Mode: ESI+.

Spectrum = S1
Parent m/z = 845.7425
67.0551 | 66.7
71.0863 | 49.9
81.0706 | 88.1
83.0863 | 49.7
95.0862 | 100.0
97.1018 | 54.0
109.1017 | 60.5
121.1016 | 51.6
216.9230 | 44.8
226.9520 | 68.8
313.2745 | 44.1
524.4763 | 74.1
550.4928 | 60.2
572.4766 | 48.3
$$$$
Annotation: Ion formula probably C53H98NO6+. tR 19.5 min. Energy setting: 27.5.

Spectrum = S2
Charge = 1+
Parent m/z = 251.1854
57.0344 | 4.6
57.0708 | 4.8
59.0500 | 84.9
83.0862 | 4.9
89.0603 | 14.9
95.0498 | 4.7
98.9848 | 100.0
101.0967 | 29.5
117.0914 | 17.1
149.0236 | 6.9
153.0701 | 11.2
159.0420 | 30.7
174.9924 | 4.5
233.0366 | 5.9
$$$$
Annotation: Ion C12H27O5+, likely [M+H]+ of C12H26O5; structure open. Likely class: Organooxygen compounds. The spectrum may be mixed. tR 19.7 min. Energy setting: 27.5.
Chance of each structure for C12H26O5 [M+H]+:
  Tetrapropylene glycol, CC(O)COC(C)COC(C)COC(C)CO 0.31
  1-[2-[2-(2-hydroxypropoxy)propoxy]propoxy]propan-2-ol, CC(O)COCC(C)OCC(C)OCC(C)O 0.06
  3-[3-[3-(3-hydroxypropoxy)propoxy]propoxy]propan-1-ol, OCCCOCCCOCCCOCCCO 0.05
  CC(O)COC(C)COCC(C)OCC(C)O 0.03
  not listed 0.55

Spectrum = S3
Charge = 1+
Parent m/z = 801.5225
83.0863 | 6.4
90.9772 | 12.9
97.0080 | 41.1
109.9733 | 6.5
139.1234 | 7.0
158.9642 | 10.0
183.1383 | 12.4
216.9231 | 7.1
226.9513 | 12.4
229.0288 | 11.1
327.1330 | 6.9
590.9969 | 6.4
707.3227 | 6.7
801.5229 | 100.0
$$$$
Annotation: Small ions: 139.1234 C8H15N2+, 83.0863 C6H11+. tR 14.5 min. Energy setting: 27.5.

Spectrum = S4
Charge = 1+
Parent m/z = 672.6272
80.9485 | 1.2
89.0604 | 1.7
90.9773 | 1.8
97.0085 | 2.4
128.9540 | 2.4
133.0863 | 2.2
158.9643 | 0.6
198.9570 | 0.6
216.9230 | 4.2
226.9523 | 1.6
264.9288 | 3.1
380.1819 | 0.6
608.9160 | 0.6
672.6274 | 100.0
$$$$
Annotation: Composition C42H83NNaO3+; not identified further. This ion alone may not settle the call. tR 16.9 min. Energy setting: 27.5.

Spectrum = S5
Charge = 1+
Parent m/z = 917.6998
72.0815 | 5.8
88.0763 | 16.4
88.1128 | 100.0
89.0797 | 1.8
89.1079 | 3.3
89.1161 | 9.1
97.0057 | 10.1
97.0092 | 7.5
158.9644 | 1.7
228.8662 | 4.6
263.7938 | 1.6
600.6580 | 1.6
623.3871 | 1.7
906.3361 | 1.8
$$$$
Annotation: Composition C57H98KO6+; not identified further. This ion alone may not settle the call. Much of the strong signal is not assigned to this ion. tR 19.3 min. Energy setting: 27.5.

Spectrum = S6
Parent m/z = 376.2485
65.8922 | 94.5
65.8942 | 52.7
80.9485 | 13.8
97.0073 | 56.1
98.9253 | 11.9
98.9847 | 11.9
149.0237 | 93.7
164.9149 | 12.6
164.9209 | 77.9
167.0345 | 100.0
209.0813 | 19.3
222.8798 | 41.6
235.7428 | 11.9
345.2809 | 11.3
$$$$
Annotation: Ion formula probably C22H34NO4+. Much of the strong signal is not assigned to this ion. tR 2.9 min. Energy setting: 27.5.

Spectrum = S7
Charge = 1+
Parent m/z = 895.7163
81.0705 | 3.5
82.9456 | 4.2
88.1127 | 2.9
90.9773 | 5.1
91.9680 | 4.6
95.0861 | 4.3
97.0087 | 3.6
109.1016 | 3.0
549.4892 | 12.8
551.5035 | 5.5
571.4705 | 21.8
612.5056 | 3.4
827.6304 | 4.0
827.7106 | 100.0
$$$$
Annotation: Composition C55H100KO6+; not identified further. This ion alone may not settle the call. tR 20.9 min. Energy setting: 27.5.

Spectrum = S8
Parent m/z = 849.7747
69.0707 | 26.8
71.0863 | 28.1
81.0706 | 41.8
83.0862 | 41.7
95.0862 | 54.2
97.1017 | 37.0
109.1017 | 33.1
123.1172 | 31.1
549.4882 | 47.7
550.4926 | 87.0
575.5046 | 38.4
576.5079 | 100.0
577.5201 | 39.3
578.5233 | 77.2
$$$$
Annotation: Composition C53H102NO6+; not identified further. Likely class: Glycerolipids. What was isolated is the M+1 isotope of that ion. tR 21.8 min. Energy setting: 27.5.

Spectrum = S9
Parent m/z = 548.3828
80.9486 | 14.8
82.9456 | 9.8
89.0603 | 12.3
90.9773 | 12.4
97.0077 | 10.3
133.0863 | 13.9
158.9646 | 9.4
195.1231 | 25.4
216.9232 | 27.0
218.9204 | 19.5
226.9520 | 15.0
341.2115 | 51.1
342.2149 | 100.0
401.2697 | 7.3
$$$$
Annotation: Small ions: 133.0863 C6H13O3+, 89.0603 C4H9O2+. tR 8.6 min. Energy setting: 27.5.

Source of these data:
Sample origin: Homo sapiens
Instrument: Thermo Q Exactive Orbitrap
Preparation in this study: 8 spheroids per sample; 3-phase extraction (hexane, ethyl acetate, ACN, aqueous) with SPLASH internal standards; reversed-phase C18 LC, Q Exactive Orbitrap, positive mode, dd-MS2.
Sample: extract: hexane phase; strain: TERT-hWA; material: Adipocyte spheroids; method: hexane phase; reversed phase C18; positive mode; treatment: adipogenic differentiation cocktail; time: day 6
Dataset: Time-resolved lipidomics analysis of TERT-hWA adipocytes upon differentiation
